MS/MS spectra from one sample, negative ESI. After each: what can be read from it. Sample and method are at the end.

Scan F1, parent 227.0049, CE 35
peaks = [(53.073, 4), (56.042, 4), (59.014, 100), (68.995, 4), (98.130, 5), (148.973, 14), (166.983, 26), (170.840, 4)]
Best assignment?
Tentative formulas, best first: C6H11O5S2- (64% of fragment height). Losses from the precursor: C2H4O2 to 166.983. It comes off at 1144 s.

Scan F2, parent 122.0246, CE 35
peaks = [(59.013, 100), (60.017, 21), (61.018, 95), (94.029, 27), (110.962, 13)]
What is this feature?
Ion C6H4NO2-, likely [M-H]- of C6H5NO2; structure open. It comes off at 1145 s.

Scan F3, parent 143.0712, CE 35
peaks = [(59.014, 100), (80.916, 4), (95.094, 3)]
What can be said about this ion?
Ion C7H11O3-, likely [M-H]- of C7H12O3; structure open. The spectrum may be mixed. It comes off at 1145 s.
Peaks: 59.014 C2H3O2-

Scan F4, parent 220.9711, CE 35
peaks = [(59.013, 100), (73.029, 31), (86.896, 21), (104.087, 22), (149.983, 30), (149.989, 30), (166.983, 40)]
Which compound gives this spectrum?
Unknown. It comes off at 1145 s.

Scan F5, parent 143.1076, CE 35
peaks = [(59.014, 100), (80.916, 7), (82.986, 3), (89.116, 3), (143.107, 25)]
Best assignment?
Ion C8H15O2-, likely [M-H]- of C8H16O2; structure open. It comes off at 1145 s.
Peaks: 143.107 C8H15O2- precursor | 59.014 C2H3O2-
Possible structures for C8H16O2 [M-H]- (probability): Hexyl acetate, CCCCCCOC(C)=O 0.25 | not listed 0.75

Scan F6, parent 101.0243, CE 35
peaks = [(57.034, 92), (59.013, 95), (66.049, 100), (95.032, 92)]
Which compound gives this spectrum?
Tentative composition C4H5O3-. Some main peaks are unassigned, so the spectrum may be mixed. It comes off at 1146 s.

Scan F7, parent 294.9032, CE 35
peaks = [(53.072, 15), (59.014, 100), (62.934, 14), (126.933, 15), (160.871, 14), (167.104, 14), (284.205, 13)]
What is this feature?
Reads as salt cluster ion (C4H6O8ClK2-). A better scan would help confirm this. It comes off at 1146 s.

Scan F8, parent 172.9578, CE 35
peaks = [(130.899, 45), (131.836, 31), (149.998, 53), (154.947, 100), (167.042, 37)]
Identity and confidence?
Reads as inorganic or metal-containing ion. It comes off at 1147 s.

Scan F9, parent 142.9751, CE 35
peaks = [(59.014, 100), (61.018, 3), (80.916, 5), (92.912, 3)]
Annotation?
Tentative composition C2H4ClO5-. This ion alone may not settle the call. The spectrum may be mixed. It comes off at 1147 s.

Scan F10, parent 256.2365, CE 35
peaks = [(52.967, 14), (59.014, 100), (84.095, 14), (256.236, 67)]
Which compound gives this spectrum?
Ion C16H31O2-, likely [M-H]- of C16H32O2; structure open. What was isolated is the M+1 isotope of that ion. It comes off at 1148 s.

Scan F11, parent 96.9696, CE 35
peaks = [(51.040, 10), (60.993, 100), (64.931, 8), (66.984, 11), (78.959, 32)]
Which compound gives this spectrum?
Tentative composition CH2ClO3-. A better scan would help confirm this. It comes off at 1149 s.
Peaks: 78.959 CClO2- | 60.993 CHO3-
Possible structures (probability): chloromethanetriol, OC(O)(O)Cl as [M-H]- 0.21 | Carbonic acid, O=C(O)O as [M+Cl]- 0.12 | not listed 0.67

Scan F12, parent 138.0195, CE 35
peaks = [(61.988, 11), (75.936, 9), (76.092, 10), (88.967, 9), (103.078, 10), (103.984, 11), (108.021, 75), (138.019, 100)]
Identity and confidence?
Ion formula C6H4NO3-; adduct and structure open. It comes off at 1149 s.

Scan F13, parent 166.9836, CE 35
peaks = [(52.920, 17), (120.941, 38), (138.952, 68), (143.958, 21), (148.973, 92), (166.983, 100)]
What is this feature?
Reads as inorganic or metal-containing ion. It comes off at 1149 s.

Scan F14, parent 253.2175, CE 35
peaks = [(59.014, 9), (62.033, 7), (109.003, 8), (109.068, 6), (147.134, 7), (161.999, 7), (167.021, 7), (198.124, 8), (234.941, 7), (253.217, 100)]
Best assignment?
Tentative composition C16H29O2-. It comes off at 1150 s.

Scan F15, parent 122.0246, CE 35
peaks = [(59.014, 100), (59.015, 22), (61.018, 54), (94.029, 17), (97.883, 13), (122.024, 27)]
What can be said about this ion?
Ion formula C6H4NO2-; adduct and structure open. A better scan would help confirm this. It comes off at 1150 s.

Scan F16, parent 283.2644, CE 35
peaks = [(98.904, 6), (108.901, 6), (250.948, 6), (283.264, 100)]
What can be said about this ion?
Tentative composition C18H35O2-. It comes off at 1150 s.

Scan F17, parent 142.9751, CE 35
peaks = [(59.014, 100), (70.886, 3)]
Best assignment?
Tentative composition C2H4ClO5-. This ion alone may not settle the call. The spectrum may be mixed. It comes off at 1150 s.

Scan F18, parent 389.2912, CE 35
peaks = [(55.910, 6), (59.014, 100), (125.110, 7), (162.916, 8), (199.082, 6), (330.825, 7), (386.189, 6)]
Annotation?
Tentative composition C21H41O6-. It comes off at 1151 s.
Peaks: 59.014 C2H3O2-

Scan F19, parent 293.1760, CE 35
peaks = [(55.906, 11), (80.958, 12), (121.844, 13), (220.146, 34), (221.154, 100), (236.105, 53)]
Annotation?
Tentative formulas, best first: C17H25O4- (69% of fragment height). It comes off at 1152 s.

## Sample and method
Sample origin: Vibrio cholerae
MS platform: Thermo Fusion Orbitrap
Strain: N16961 background
Method: hilic neg
Material: bacterial cells
Sample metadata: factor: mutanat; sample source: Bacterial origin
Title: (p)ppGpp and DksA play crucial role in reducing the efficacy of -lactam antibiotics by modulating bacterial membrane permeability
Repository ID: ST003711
